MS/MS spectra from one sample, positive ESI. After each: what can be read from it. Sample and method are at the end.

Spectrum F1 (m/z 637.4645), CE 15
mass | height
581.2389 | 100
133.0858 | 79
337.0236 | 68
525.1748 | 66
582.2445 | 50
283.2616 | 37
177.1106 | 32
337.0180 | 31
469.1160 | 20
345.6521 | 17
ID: Unassigned. The spectrum may be mixed. Retention 1.5 min.

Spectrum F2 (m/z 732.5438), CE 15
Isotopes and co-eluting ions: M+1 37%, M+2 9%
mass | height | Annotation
732.5374 | 100 | 
732.5524 | 51 | precursor
547.3355 | 47 | C24H51O13+
133.0859 | 47 | C6H13O3+
547.3217 | 25 | 
548.3351 | 21 | 
715.5205 | 7 | C36H75O13+ loss of NH3
177.1143 | 6 | C11H15NO+•
227.2054 | 6 | 
283.2632 | 5 | C18H35O2+
ID: Ion C36H78NO13+, likely [M+NH4]+ of C36H74O13; structure open. (p = 0.75). Retention 1.5 min.
Chance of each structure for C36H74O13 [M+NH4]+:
  0.43 CCCCCCCCCCCCOCCOCCOCCOCCOCCOCCOCCOCCOCCOCCOCCOCCO
  0.03 CCCCCCCOCCOCCOCCOCCOCCOCCOCCOCCOCCOCCOCCOCCOCCCCC
  0.54 not listed

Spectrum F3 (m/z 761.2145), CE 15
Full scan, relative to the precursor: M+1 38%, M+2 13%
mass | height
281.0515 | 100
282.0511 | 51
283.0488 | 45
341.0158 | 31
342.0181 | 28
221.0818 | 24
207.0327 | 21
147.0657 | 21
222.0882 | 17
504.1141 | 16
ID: Reads as siloxane background ion. This scan alone may not settle the call. (p = 0.93). Retention 0.3 min.

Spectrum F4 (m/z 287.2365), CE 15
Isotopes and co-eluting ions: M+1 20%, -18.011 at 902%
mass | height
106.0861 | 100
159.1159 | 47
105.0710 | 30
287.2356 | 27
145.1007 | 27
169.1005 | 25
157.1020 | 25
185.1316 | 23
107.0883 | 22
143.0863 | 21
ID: Tentative composition C20H31O+. Some main peaks are unassigned, so the spectrum may be mixed. Retention 1.3 min.

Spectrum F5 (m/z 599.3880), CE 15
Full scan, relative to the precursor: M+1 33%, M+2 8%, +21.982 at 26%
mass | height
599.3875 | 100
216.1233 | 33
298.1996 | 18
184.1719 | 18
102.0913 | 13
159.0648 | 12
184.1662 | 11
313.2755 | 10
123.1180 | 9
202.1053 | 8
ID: Not annotated. Retention 1.3 min.

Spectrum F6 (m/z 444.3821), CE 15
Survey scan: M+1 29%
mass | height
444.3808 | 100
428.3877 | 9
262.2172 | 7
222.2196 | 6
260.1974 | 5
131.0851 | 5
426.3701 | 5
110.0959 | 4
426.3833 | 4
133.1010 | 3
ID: Fragments with one fitting formula: 133.1010 C10H13+, 131.0851 C10H11+, 110.0959 C7H12N+. Retention 1.5 min.

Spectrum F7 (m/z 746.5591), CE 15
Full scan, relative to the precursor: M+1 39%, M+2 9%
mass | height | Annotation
746.5590 | 100 | precursor
729.5319 | 27 | 
730.5312 | 11 | C36H76NO13+ loss of CH4
133.0860 | 11 | C6H13O3+
177.1131 | 5 | C8H17O4+
547.3316 | 5 | C24H51O13+
221.1410 | 3 | 
731.5349 | 3 | 
165.1124 | 2 | C7H17O4+
178.1154 | 2 | 
ID: The ion is C37H80NO13+. (p = 0.95). Retention 1.4 min.

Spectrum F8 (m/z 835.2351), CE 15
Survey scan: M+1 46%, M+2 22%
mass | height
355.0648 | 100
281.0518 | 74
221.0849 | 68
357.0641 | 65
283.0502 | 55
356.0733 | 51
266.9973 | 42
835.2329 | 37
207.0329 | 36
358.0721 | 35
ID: Reads as siloxane background ion. This scan alone may not settle the call. (p = 0.93). Retention 1.1 min.

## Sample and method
Acquired on: Waters SYNAPT G2-S
